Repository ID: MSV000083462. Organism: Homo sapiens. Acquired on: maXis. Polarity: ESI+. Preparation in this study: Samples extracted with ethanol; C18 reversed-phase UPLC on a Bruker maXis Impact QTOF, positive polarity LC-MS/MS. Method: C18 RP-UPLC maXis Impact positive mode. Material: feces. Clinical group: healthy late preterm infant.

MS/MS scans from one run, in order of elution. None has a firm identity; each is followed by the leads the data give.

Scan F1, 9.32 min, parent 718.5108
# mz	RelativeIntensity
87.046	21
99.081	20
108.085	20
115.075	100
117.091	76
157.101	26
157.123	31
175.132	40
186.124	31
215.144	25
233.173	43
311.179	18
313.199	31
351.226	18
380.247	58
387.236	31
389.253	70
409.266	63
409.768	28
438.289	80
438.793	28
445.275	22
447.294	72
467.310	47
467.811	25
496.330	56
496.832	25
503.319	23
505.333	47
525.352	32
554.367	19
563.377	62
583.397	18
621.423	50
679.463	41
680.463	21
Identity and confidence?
Small ions: 87.046 C4H7O2+. Tentative formulas, best first: C38H72NO11+ (score 0.13, explains 100%).

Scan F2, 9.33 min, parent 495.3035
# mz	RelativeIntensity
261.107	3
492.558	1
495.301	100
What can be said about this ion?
C29H45NaO3P+; most likely C29H45O3P as [M+Na]+. No structure assigned. Another ion of the same compound would help confirm this.

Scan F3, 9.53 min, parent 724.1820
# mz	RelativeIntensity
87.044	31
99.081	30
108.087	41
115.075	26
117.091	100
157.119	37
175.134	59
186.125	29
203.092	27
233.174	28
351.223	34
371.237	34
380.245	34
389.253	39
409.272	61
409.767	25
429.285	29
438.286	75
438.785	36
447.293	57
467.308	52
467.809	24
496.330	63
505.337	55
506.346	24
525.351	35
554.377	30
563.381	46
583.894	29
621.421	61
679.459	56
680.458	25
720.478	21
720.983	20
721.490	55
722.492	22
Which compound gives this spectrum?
Small ions: 87.044 C4H7O2+.
